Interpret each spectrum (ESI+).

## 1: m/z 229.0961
- Peak: 84.0850 / 3
- Peak: 86.0954 / 3
- Peak: 87.8677 / 1
- Peak: 115.0535 / 3 = C9H7+
- Peak: 129.1022 / 3
- Peak: 142.0639 / 3 = C10H8N+ (C3H5NO2 lost)
- Peak: 151.1434 / 1
- Peak: 168.0664 / 7 = C11H8N2+•
- Peak: 169.0654 / 2
- Peak: 170.0598 / 2
- Peak: 181.0953 / 5
- Peak: 183.0911 / 65 = C12H11N2+ (CH2O2 lost)
- Peak: 183.1377 / 2
- Peak: 184.0920 / 9
- Peak: 185.1040 / 2
- Peak: 207.0857 / 1
- Peak: 229.0961 / 100 = C13H13N2O2+ precursor
Annotation: Tentatively CC1=NC(C(=O)O)Cc2c1[nH]c1ccccc21 (C13H12N2O2, [M+H]+). Retention 129 s.
Ranked candidates for C13H12N2O2 [M+H]+: CC1=NC(C(=O)O)Cc2c1[nH]c1ccccc21: 0.69; none of these: 0.31

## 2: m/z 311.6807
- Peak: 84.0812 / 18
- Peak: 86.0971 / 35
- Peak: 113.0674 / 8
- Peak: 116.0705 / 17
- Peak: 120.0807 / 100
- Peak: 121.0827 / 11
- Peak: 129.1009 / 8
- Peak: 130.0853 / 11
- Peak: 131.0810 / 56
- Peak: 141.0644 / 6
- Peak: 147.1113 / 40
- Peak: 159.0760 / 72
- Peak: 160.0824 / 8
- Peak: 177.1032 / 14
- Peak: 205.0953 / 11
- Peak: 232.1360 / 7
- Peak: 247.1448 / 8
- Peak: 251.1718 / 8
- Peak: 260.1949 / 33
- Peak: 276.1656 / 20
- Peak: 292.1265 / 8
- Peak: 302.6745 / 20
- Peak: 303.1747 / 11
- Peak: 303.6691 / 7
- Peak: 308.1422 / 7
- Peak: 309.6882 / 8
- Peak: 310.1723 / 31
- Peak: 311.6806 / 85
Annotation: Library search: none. Formula: undetermined. Low-mass fragments fit 86.0971 C5H12N+, 84.0812 C5H10N+. Commonly read as 86.0971 (leucine or isoleucine immonium), 84.0812 (lysine or pipecolate immonium), though other structures fit. Retention 129 s.

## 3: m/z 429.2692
- Peak: 86.0971 / 10 = C5H12N+
- Peak: 116.0713 / 18 = C5H10NO2+
- Peak: 136.0769 / 6
- Peak: 141.0646 / 5 = C6H9N2O2+
- Peak: 147.1118 / 5 = C6H15N2O2+
- Peak: 159.1142 / 6
- Peak: 167.1525 / 6 = C10H19N2+
- Peak: 171.1143 / 5
- Peak: 175.1195 / 5
- Peak: 187.1062 / 19 = C8H15N2O3+
- Peak: 187.1422 / 7 = C9H19N2O2+
- Peak: 195.1495 / 15 = C11H19N2O+
- Peak: 213.1578 / 12 = C11H21N2O2+
- Peak: 215.1393 / 11 = C10H19N2O3+
- Peak: 217.1158 / 28
- Peak: 227.1003 / 5 = C10H15N2O4+
- Peak: 229.1513 / 9
- Peak: 244.1291 / 6 = C10H18N3O4+
- Peak: 268.1599 / 5
- Peak: 269.1844 / 9 = C14H25N2O3+
- Peak: 296.1937 / 5
- Peak: 314.1682 / 9 = C14H24N3O5+
- Peak: 314.2031 / 11
- Peak: 315.1645 / 5 = C13H23N4O5+
- Peak: 362.2008 / 8
- Peak: 427.2167 / 7
- Peak: 427.2563 / 14
- Peak: 429.2701 / 100 = C20H37N4O6+ precursor
Annotation: Ion formula probably C20H37N4O6+. Retention 129 s.

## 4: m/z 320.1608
- Peak: 86.0983 / 100
- Peak: 110.0695 / 55
- Peak: 113.0727 / 22
- Peak: 116.0701 / 73 = C5H10NO2+
- Peak: 120.0811 / 68 = C8H10N+
- Peak: 127.0867 / 60 = C6H11N2O+
- Peak: 129.1020 / 21 = C6H13N2O+
- Peak: 130.0881 / 25
- Peak: 132.0975 / 22
- Peak: 141.1006 / 31 = C7H13N2O+
- Peak: 143.1167 / 70 = C7H15N2O+
- Peak: 147.1156 / 30 = C11H15+
- Peak: 150.0530 / 21
- Peak: 155.0808 / 49 = C7H11N2O2+
- Peak: 171.1137 / 48
- Peak: 173.1289 / 83 = C8H17N2O2+
- Peak: 175.1119 / 25 = C12H15O+
- Peak: 177.1018 / 73 = C10H13N2O+
- Peak: 187.1388 / 24
- Peak: 201.1214 / 31 = C9H17N2O3+
- Peak: 224.0918 / 22
- Peak: 233.1613 / 22
- Peak: 283.2294 / 21
- Peak: 300.1760 / 23
- Peak: 310.1998 / 27
- Peak: 310.6720 / 23
- Peak: 318.1861 / 28
- Peak: 320.1629 / 88 = C13H26N3O4S+ precursor
Annotation: Ion formula probably C13H26N3O4S+. The call may need more than this one scan. Retention 131 s.
Ranked candidates for C13H25N3O4S [M+H]+: Met-Leu-Gly, CSCCC(N)C(=O)NC(CC(C)C)C(=O)NCC(=O)O: 0.06; Met-Ile-Gly, CCC(C)C(NC(=O)C(N)CCSC)C(=O)NCC(=O)O: 0.04; none of these: 0.90

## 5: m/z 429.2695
- Peak: 84.0803 / 8 = C5H10N+
- Peak: 86.0975 / 37
- Peak: 102.0544 / 9 = C4H8NO2+
- Peak: 116.0701 / 32 = C5H10NO2+
- Peak: 120.0811 / 10 = C8H10N+
- Peak: 136.0751 / 8 = C8H10NO+
- Peak: 159.1124 / 25 = C7H15N2O2+
- Peak: 171.0733 / 9
- Peak: 171.1143 / 10
- Peak: 183.1488 / 10 = C10H19N2O+
- Peak: 187.1059 / 25 = C8H15N2O3+
- Peak: 187.1427 / 13 = C9H19N2O2+
- Peak: 195.1482 / 8 = C11H19N2O+
- Peak: 200.1026 / 9 = C8H14N3O3+
- Peak: 201.1215 / 10 = C9H17N2O3+
- Peak: 213.1581 / 9 = C11H21N2O2+
- Peak: 217.1201 / 20
- Peak: 244.1278 / 12 = C10H18N3O4+
- Peak: 252.0936 / 9
- Peak: 286.2093 / 8
- Peak: 313.1444 / 11
- Peak: 314.1645 / 13
- Peak: 314.2082 / 14
- Peak: 413.2466 / 8
- Peak: 422.2520 / 8
- Peak: 427.2021 / 12
- Peak: 427.2512 / 42
- Peak: 429.2677 / 100 = C20H37N4O6+ precursor
Annotation: C20H37N4O6+; most likely C20H36N4O6 as [M+H]+. No structure assigned. This scan alone may not settle the call. Retention 131 s.

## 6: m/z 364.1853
- Peak: 86.0963 / 15 = C5H12N+
- Peak: 116.0708 / 7 = C5H10NO2+
- Peak: 120.0812 / 20 = C8H10N+
- Peak: 121.0849 / 6
- Peak: 143.1194 / 5
- Peak: 153.1051 / 5
- Peak: 166.0834 / 5
- Peak: 171.1122 / 13 = C8H15N2O2+
- Peak: 177.1064 / 6
- Peak: 199.1069 / 9 = C9H15N2O3+
- Peak: 211.1413 / 5
- Peak: 217.1145 / 11
- Peak: 221.1258 / 7
- Peak: 222.1297 / 19
- Peak: 226.1139 / 5
- Peak: 249.1211 / 6 = C13H17N2O3+
- Peak: 252.1319 / 7 = C12H18N3O3+
- Peak: 263.1386 / 47 = C14H19N2O3+
- Peak: 264.1449 / 5
- Peak: 283.1075 / 5 = C16H15N2O3+ (C2H11NO2 lost)
- Peak: 323.1684 / 6
- Peak: 346.1787 / 6
- Peak: 349.1962 / 4
- Peak: 362.1299 / 5
- Peak: 362.1629 / 8
- Peak: 362.1876 / 8
- Peak: 362.2268 / 5
- Peak: 364.1856 / 100 = C18H26N3O5+ precursor
Annotation: Ion formula probably C18H26N3O5+. Retention 132 s.
Ranked candidates for C18H25N3O5 [M+H]+: Thr-Pro-Phe, CC(O)C(N)C(=O)N1CCCC1C(=O)NC(Cc1ccccc1)C(=O)O: 0.14; Thr-Phe-Pro, CC(O)C(N)C(=O)NC(Cc1ccccc1)C(=O)N1CCCC1C(=O)O: 0.04; none of these: 0.82

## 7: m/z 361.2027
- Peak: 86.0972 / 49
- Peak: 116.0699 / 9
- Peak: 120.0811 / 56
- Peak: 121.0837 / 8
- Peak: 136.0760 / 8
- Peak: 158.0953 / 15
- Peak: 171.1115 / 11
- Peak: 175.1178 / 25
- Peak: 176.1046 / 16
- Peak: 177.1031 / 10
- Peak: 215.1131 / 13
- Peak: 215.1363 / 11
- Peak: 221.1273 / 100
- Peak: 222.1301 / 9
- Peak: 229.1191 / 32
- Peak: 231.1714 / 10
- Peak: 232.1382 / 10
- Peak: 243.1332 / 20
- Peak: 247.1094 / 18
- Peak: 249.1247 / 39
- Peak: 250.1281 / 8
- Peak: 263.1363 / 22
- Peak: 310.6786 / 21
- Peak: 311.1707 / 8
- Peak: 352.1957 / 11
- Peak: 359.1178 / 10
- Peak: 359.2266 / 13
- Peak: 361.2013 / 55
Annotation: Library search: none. Formula: undetermined. Low-mass fragments fit 136.0760 C8H10NO+, 120.0811 C8H10N+, 116.0699 C5H10NO2+, 86.0972 C5H12N+. Commonly read as 120.0811 (phenylalanine immonium), 86.0972 (leucine or isoleucine immonium), though other structures fit. Retention 133 s.

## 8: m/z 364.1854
- Peak: 84.0817 / 7 = C5H10N+
- Peak: 86.0972 / 21 = C5H12N+
- Peak: 104.0545 / 6
- Peak: 116.0733 / 11
- Peak: 120.0819 / 42
- Peak: 136.0752 / 11 = C8H10NO+
- Peak: 141.1035 / 7
- Peak: 158.0988 / 5
- Peak: 166.0876 / 8
- Peak: 171.1127 / 16 = C8H15N2O2+
- Peak: 176.1212 / 6
- Peak: 177.1015 / 6 = C10H13N2O+
- Peak: 204.1343 / 5 = C8H18N3O3+
- Peak: 205.1039 / 6
- Peak: 207.1147 / 6 = C16H15+
- Peak: 217.1186 / 14 = C9H17N2O4+
- Peak: 221.1275 / 18 = C12H17N2O2+
- Peak: 222.1317 / 16 = C9H20NO5+
- Peak: 245.1272 / 6 = C14H17N2O2+
- Peak: 249.1138 / 11 = C17H15NO+•
- Peak: 263.1366 / 56 = C14H19N2O3+
- Peak: 346.1702 / 10
- Peak: 361.2044 / 7
- Peak: 361.7124 / 6
- Peak: 362.1388 / 5
- Peak: 362.1751 / 15
- Peak: 362.2121 / 9
- Peak: 364.1846 / 100 = C18H26N3O5+ precursor
Annotation: C18H26N3O5+; most likely C18H25N3O5 as [M+H]+. No structure assigned. Retention 133 s.
Ranked candidates for C18H25N3O5 [M+H]+: Thr-Pro-Phe, CC(O)C(N)C(=O)N1CCCC1C(=O)NC(Cc1ccccc1)C(=O)O: 0.05; Thr-Phe-Pro, CC(O)C(N)C(=O)NC(Cc1ccccc1)C(=O)N1CCCC1C(=O)O: 0.05; none of these: 0.90

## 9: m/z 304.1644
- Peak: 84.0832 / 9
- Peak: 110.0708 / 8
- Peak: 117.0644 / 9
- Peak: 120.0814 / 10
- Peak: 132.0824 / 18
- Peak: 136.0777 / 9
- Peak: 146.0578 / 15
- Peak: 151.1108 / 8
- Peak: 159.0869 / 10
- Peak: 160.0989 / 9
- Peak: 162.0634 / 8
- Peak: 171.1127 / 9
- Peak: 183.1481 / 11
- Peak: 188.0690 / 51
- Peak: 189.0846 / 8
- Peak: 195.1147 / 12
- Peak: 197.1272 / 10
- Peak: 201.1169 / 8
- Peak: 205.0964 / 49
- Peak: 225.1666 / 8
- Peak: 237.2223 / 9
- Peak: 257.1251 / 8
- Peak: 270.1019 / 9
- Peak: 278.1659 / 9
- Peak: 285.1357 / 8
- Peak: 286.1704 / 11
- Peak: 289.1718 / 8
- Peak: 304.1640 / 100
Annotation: Likely Val-trp, CC(C)C(N)C(=O)NC(Cc1c[nH]c2ccccc12)C(=O)O or a close isomer (C16H21N3O3, [M+H]+). Retention 133 s.

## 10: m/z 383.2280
- Peak: 84.0818 / 16
- Peak: 86.0971 / 54 = C5H12N+
- Peak: 110.0713 / 25 = C5H8N3+
- Peak: 116.0711 / 35 = C5H10NO2+
- Peak: 127.0876 / 72
- Peak: 130.0859 / 24 = C6H12NO2+
- Peak: 150.0654 / 17 = C7H8N3O+
- Peak: 155.0808 / 100 = C7H11N2O2+
- Peak: 174.1297 / 14
- Peak: 183.1424 / 15
- Peak: 211.1469 / 15 = C16H19+
- Peak: 215.1349 / 16
- Peak: 223.1063 / 39 = C11H15N2O3+
- Peak: 223.1539 / 23
- Peak: 224.1115 / 16
- Peak: 229.1342 / 16
- Peak: 229.1579 / 27 = C16H21O+
- Peak: 240.1711 / 41
- Peak: 251.1410 / 21 = C16H17N3+•
- Peak: 258.1107 / 15 = C15H16NO3+
- Peak: 267.1646 / 16 = C9H23N4O5+
- Peak: 268.1649 / 67 = C13H22N3O3+
- Peak: 269.1693 / 20
- Peak: 366.1974 / 21
- Peak: 370.8622 / 14
- Peak: 381.1604 / 15
- Peak: 381.2365 / 18
- Peak: 383.2294 / 92 = C18H31N4O5+ precursor
Annotation: Ion formula probably C18H31N4O5+. Retention 133 s.
Ranked candidates for C18H30N4O5 [M+H]+: CCC(C)C(NC(=O)C1CCCN1C(=O)CN)C(=O)N1CCCC1C(=O)O: 0.19; CC(C)CC(NC(=O)C1CCCN1C(=O)CN)C(=O)N1CCCC1C(=O)O (in silico): 0.03; none of these: 0.78

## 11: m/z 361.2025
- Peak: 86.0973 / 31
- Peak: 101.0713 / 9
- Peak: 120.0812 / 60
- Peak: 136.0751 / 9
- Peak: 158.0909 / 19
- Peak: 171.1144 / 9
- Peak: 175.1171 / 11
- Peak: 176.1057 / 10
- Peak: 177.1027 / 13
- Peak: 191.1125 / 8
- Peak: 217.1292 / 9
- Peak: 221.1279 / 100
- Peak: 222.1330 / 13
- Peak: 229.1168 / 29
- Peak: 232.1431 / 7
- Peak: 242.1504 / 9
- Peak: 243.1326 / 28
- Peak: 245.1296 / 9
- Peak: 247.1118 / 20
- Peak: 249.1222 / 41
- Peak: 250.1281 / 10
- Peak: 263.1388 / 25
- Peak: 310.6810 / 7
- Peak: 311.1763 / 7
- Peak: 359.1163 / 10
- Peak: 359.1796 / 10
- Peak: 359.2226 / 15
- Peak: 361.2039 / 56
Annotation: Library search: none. Formula: undetermined. Low-mass fragments fit 120.0812 C8H10N+, 101.0713 C4H9N2O+, 86.0973 C5H12N+. Commonly read as 120.0812 (phenylalanine immonium), 86.0973 (leucine or isoleucine immonium), though other structures fit. Retention 134 s.

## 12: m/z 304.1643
- Peak: 86.0980 / 39
- Peak: 116.0690 / 41 = C5H10NO2+
- Peak: 120.0808 / 30 = C8H10N+
- Peak: 121.0828 / 17
- Peak: 130.0493 / 28 = C5H8NO3+
- Peak: 130.0649 / 16 = C9H8N+
- Peak: 132.0845 / 16
- Peak: 132.1006 / 25 = C6H14NO2+
- Peak: 144.1007 / 20 = C7H14NO2+
- Peak: 146.0564 / 26 = C4H8N3O3+
- Peak: 147.1159 / 19 = C11H15+
- Peak: 159.0579 / 17
- Peak: 160.0771 / 16
- Peak: 165.0544 / 17 = C9H9O3+
- Peak: 171.1154 / 19 = C13H15+
- Peak: 187.0910 / 15
- Peak: 188.0694 / 69 = C11H10NO2+
- Peak: 189.0758 / 17
- Peak: 197.1267 / 17 = C10H17N2O2+
- Peak: 199.0881 / 19
- Peak: 201.1164 / 24
- Peak: 205.0963 / 72 = C11H13N2O2+ (C5H9NO lost)
- Peak: 233.1170 / 19 = C14H17O3+ (C2H5N3 lost)
- Peak: 257.1407 / 17
- Peak: 287.1351 / 18
- Peak: 287.1997 / 27
- Peak: 302.1678 / 17
- Peak: 304.1664 / 100 = C16H22N3O3+ precursor
Annotation: [M+H]+ of C16H21N3O3; a weak lead is Val-trp, CC(C)C(N)C(=O)NC(Cc1c[nH]c2ccccc12)C(=O)O or something close to it. Class: Carboxylic acids and derivatives. Retention 134 s.
Ranked candidates for C16H21N3O3 [M+H]+: Val-trp, CC(C)C(N)C(=O)NC(Cc1c[nH]c2ccccc12)C(=O)O: 0.52; 2-(2-aminopentanoylamino)-3-(1H-indol-3-yl)propanoic acid, CCCC(N)C(=O)NC(Cc1c[nH]c2ccccc12)C(=O)O: 0.14; tryptophylvaline, CC(C)C(NC(=O)C(N)Cc1c[nH]c2ccccc12)C(=O)O: 0.03; none of these: 0.31

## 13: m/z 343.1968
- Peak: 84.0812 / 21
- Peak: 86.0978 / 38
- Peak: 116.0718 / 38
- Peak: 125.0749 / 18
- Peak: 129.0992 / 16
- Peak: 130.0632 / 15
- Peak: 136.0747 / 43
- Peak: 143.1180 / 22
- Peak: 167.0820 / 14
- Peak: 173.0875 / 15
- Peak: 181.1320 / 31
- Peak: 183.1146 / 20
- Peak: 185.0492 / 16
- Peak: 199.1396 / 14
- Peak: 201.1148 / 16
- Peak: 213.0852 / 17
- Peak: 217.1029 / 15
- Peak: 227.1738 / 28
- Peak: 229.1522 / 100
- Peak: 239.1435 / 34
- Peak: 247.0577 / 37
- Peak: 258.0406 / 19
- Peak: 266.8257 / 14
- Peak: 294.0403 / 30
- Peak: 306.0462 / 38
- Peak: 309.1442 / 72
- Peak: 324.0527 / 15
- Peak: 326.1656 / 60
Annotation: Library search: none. Formula: undetermined. Low-mass fragments fit 143.1180 C7H15N2O+, 84.0812 C5H10N+. Commonly read as 84.0812 (lysine or pipecolate immonium), though other structures fit. Retention 134 s.

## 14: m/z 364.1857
- Peak: 86.0982 / 33
- Peak: 116.0724 / 10
- Peak: 120.0816 / 52 = C8H10N+
- Peak: 121.0853 / 9
- Peak: 129.1024 / 11 = C6H13N2O+
- Peak: 136.0746 / 9 = C8H10NO+
- Peak: 147.0783 / 13 = C8H9N3+•
- Peak: 147.1127 / 14 = C6H15N2O2+
- Peak: 158.0956 / 16 = C11H12N+
- Peak: 171.1120 / 14 = C8H15N2O2+
- Peak: 177.1014 / 13 = C10H13N2O+
- Peak: 185.1643 / 10 = C10H21N2O+
- Peak: 187.1435 / 10 = C9H19N2O2+
- Peak: 190.1153 / 9
- Peak: 199.1097 / 16
- Peak: 213.1605 / 10 = C11H21N2O2+
- Peak: 217.1157 / 11
- Peak: 221.1287 / 34 = C12H17N2O2+
- Peak: 222.1266 / 13 = C16H16N+
- Peak: 247.1442 / 9 = C14H19N2O2+
- Peak: 249.1206 / 20
- Peak: 263.1389 / 45 = C14H19N2O3+
- Peak: 347.1255 / 20
- Peak: 348.0919 / 9
- Peak: 361.7067 / 11
- Peak: 362.1615 / 10
- Peak: 362.2127 / 34
- Peak: 364.1850 / 100 = C18H26N3O5+ precursor
Annotation: Ion formula probably C18H26N3O5+. Retention 134 s.
Ranked candidates for C18H25N3O5 [M+H]+: Thr-Phe-Pro, CC(O)C(N)C(=O)NC(Cc1ccccc1)C(=O)N1CCCC1C(=O)O: 0.23; Thr-Pro-Phe, CC(O)C(N)C(=O)N1CCCC1C(=O)NC(Cc1ccccc1)C(=O)O: 0.06; none of these: 0.71

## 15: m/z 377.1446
- Peak: 86.0970 / 4 = C5H12N+
- Peak: 116.0706 / 3 = C5H10NO2+
- Peak: 120.0800 / 1 = C8H10N+
- Peak: 130.0495 / 2 = C5H8NO3+
- Peak: 136.0743 / 1
- Peak: 159.0914 / 1
- Peak: 170.0696 / 1
- Peak: 172.0864 / 7 = C10H10N3+
- Peak: 173.0885 / 1
- Peak: 198.0662 / 4 = C11H8N3O+
- Peak: 200.0821 / 1 = C11H10N3O+
- Peak: 200.1313 / 1
- Peak: 205.1218 / 1 = C13H17O2+
- Peak: 214.1224 / 1
- Peak: 216.0755 / 4 = C11H10N3O2+
- Peak: 218.0921 / 2 = C11H12N3O2+
- Peak: 235.1127 / 1
- Peak: 243.0873 / 31
- Peak: 244.0914 / 2
- Peak: 262.1154 / 1
- Peak: 263.1261 / 1
- Peak: 339.1884 / 1
- Peak: 341.1185 / 2
- Peak: 358.2598 / 1
- Peak: 359.1360 / 3 = C17H19N4O5+ (H2O lost)
- Peak: 365.6991 / 1
- Peak: 375.2260 / 2
- Peak: 377.1444 / 100 = C17H21N4O6+ precursor
Annotation: [M+H]+ of C17H20N4O6, probably Riboflavin, Cc1cc2nc3c(=O)[nH]c(=O)nc-3n(CC(O)C(O)C(O)CO)c2cc1C. Class: Pteridines and derivatives. Retention 135 s.
Ranked candidates for C17H20N4O6 [M+H]+: Riboflavin, Cc1cc2nc3c(=O)[nH]c(=O)nc-3n(CC(O)C(O)C(O)CO)c2cc1C: 0.90; none of these: 0.10

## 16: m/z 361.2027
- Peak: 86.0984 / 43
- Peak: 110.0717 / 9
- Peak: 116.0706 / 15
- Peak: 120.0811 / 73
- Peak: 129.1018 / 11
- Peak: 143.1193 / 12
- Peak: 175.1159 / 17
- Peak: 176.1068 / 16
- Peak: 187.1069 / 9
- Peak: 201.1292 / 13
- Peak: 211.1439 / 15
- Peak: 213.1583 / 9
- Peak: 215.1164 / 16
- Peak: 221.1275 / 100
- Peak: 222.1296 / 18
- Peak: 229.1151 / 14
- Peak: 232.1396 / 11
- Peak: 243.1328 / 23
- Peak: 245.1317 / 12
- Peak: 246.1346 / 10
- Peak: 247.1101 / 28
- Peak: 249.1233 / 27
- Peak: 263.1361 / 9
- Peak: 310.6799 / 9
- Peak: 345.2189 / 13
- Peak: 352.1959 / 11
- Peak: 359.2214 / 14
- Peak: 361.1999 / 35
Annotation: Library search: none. Formula: undetermined. Low-mass fragments fit 120.0811 C8H10N+, 116.0706 C5H10NO2+. Commonly read as 120.0811 (phenylalanine immonium), though other structures fit. Retention 135 s.

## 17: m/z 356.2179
- Peak: 84.0482 / 5
- Peak: 84.0858 / 5
- Peak: 86.0973 / 15 = C5H12N+
- Peak: 99.0793 / 5 = C6H11O+
- Peak: 110.0723 / 16
- Peak: 120.0818 / 10
- Peak: 129.0670 / 6
- Peak: 143.1174 / 7 = C7H15N2O+
- Peak: 152.0868 / 7
- Peak: 181.1015 / 5 = C14H13+
- Peak: 185.1234 / 4
- Peak: 198.0836 / 5
- Peak: 199.0911 / 5
- Peak: 201.1239 / 6 = C9H17N2O3+
- Peak: 209.0906 / 7 = C10H13N2O3+
- Peak: 235.1449 / 6 = C13H19N2O2+
- Peak: 243.1307 / 5
- Peak: 268.1992 / 22 = C14H26N3O2+ (C3H4O3 lost)
- Peak: 294.1808 / 6 = C15H24N3O3+ (C2H6O2 lost)
- Peak: 310.2134 / 19 = C16H28N3O3+ (CH2O2 lost)
- Peak: 314.2028 / 8
- Peak: 338.2105 / 9
- Peak: 339.2018 / 18
- Peak: 340.1848 / 11 = C16H26N3O5+ (CH4 lost)
- Peak: 346.7056 / 5
- Peak: 354.1594 / 11
- Peak: 354.2022 / 6
- Peak: 356.2180 / 100 = C17H30N3O5+ precursor
Annotation: Ion formula probably C17H30N3O5+. This scan alone may not settle the call. Retention 135 s.

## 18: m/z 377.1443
- Peak: 84.0819 / 3
- Peak: 86.0971 / 5 = C5H12N+
- Peak: 116.0724 / 4
- Peak: 120.0806 / 5 = C8H10N+
- Peak: 130.0699 / 2
- Peak: 130.0878 / 2
- Peak: 136.0747 / 10 = C8H10NO+
- Peak: 157.0924 / 2
- Peak: 172.0844 / 6
- Peak: 173.0986 / 2
- Peak: 198.0672 / 9 = C13H10O2+•
- Peak: 200.0846 / 3
- Peak: 211.1175 / 2
- Peak: 215.1353 / 2
- Peak: 216.0784 / 9 = C16H10N+
- Peak: 217.0831 / 2
- Peak: 228.1331 / 3
- Peak: 234.1227 / 4 = C12H16N3O2+
- Peak: 243.0860 / 60
- Peak: 244.0859 / 4 = C16H10N3+
- Peak: 245.0869 / 2 = C8H13N4O5+
- Peak: 263.1373 / 3 = C14H19N2O3+
- Peak: 359.1409 / 3
- Peak: 360.1516 / 2
- Peak: 374.7053 / 3
- Peak: 375.2096 / 6
- Peak: 375.2441 / 4
- Peak: 377.1453 / 100 = C17H21N4O6+ precursor
Annotation: Tentatively Riboflavin, Cc1cc2nc3c(=O)[nH]c(=O)nc-3n(CC(O)C(O)C(O)CO)c2cc1C (C17H20N4O6, [M+H]+). Retention 136 s.
Ranked candidates for C17H20N4O6 [M+H]+: Riboflavin, Cc1cc2nc3c(=O)[nH]c(=O)nc-3n(CC(O)C(O)C(O)CO)c2cc1C: 0.63; Cc1cc2nc(-c3nnco3)c(=O)n(CC(O)C(O)C(O)CO)c2cc1C: 0.10; Cc1cc2nc3[nH]c(=O)n(CC(O)C(O)C(O)CO)c(=O)c3nc2cc1C: 0.07; Cc1cccc2c1nc1c(=O)n(C)c(=O)nc-1n2CC(O)C(O)C(O)CO: 0.06; Cc1cc2nc3c(=O)[nH]c(=O)[nH]c3nc2cc1CCC(O)C(O)C(O)CO: 0.04; none of these: 0.10

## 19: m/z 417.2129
- Peak: 86.0987 / 16
- Peak: 104.0527 / 4
- Peak: 110.0691 / 6
- Peak: 116.0703 / 10 = C5H10NO2+
- Peak: 120.0797 / 16 = C8H10N+
- Peak: 136.0746 / 4 = C8H10NO+
- Peak: 147.1118 / 3 = C6H15N2O2+
- Peak: 155.0814 / 15 = C7H11N2O2+
- Peak: 156.0826 / 4
- Peak: 173.0904 / 38 = C7H13N2O3+
- Peak: 189.1291 / 5
- Peak: 200.1418 / 3 = C14H18N+
- Peak: 217.1326 / 25 = C13H17N2O+
- Peak: 218.1351 / 6
- Peak: 225.0888 / 4
- Peak: 228.1311 / 8
- Peak: 245.1273 / 23 = C14H17N2O2+
- Peak: 246.1282 / 4
- Peak: 270.1437 / 53 = C12H20N3O4+
- Peak: 271.1499 / 7
- Peak: 302.1483 / 14 = C16H20N3O3+
- Peak: 303.1565 / 4
- Peak: 341.2155 / 4
- Peak: 399.2000 / 6 = C21H27N4O4+ (H2O lost)
- Peak: 408.1783 / 4
- Peak: 415.1993 / 6
- Peak: 415.2470 / 7
- Peak: 417.2120 / 100 = C21H29N4O5+ precursor
Annotation: Likely NC(Cc1ccccc1)C(=O)N1CCCC1C(=O)NCC(=O)N1CCCC1C(=O)O or a close isomer (C21H28N4O5, [M+H]+). Class: Polypeptides. Retention 136 s.
Ranked candidates for C21H28N4O5 [M+H]+: NC(Cc1ccccc1)C(=O)N1CCCC1C(=O)NCC(=O)N1CCCC1C(=O)O: 0.71; none of these: 0.29

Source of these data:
Source: Mus musculus
MS platform: maXis
Study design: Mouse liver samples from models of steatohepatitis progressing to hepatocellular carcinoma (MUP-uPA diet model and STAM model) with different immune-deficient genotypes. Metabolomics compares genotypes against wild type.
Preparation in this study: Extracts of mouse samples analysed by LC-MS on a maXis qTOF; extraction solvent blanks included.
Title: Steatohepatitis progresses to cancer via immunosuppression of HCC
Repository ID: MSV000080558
